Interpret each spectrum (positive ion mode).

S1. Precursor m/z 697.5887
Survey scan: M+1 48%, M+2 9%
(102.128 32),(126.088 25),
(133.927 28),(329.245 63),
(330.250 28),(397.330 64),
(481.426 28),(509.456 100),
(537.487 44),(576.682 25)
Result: The ion is C47H78NaO2+. A better scan would help confirm this. Some main peaks are unassigned, so the spectrum may be mixed. tR 717 s. Energy setting: 23.

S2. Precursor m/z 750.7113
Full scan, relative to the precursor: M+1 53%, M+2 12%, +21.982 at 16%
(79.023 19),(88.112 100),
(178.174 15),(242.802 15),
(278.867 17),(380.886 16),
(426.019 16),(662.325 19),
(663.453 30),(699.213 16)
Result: Ion formula probably C51H92NO2+. Some main peaks are unassigned, so the spectrum may be mixed. tR 716 s. Energy setting: 23.

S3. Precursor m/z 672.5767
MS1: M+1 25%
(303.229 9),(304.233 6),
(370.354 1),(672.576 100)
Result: Tentatively the lipid CE 18:2 (C45H76O2, [M+Na]+). What was isolated is the M+1 isotope of that ion. tR 716 s. Energy setting: 23.

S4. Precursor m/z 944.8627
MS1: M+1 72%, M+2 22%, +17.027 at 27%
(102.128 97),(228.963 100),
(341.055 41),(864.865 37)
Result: Ion formula probably C60H114NO6+. Some main peaks are unassigned, so the spectrum may be mixed. tR 719 s. Energy setting: 23.

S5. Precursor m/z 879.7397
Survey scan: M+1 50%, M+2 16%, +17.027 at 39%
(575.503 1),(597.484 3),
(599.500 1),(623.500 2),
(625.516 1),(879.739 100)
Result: C55H100NaO6+; most likely C55H100O6 as [M+Na]+. No structure assigned. Class: Glycerolipids. tR 717 s. Energy setting: 23.
Annotated peaks: m/z 879.739 C55H100NaO6+ precursor; m/z 625.516 C39H70NaO4+; m/z 623.500 C39H68NaO4+; m/z 599.500 C37H68NaO4+; m/z 597.484 C37H66NaO4+; m/z 575.503 C37H67O4+

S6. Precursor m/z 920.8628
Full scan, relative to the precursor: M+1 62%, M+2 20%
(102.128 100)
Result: Ion formula probably C58H114NO6+. Class: Glycerolipids. tR 719 s. Energy setting: 23.

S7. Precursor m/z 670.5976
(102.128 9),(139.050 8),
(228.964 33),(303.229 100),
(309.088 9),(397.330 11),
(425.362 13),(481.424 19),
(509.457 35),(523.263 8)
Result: The ion is C40H80NO6+. tR 717 s. Energy setting: 23.

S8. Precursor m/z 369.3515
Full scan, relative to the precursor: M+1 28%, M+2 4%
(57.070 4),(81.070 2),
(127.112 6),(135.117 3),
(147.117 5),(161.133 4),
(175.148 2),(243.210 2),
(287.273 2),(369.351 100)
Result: The ion is C27H45+. Possibly formed in the source. tR 718 s. Energy setting: 23.
Annotated peaks: m/z 369.351 C27H45+ precursor; m/z 287.273 C21H35+; m/z 243.210 C18H27+; m/z 175.148 C13H19+; m/z 161.133 C12H17+; m/z 147.117 C11H15+; m/z 135.117 C10H15+; m/z 81.070 C6H9+; m/z 57.070 C4H9+

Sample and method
Species: Homo sapiens
MS platform: Thermo Orbitrap Exploris 240
Treatment: mock infection
Material: cultured fibroblast cells
Strain: HFF-hTERT fibroblasts
Time: 72 hours post infection
Sample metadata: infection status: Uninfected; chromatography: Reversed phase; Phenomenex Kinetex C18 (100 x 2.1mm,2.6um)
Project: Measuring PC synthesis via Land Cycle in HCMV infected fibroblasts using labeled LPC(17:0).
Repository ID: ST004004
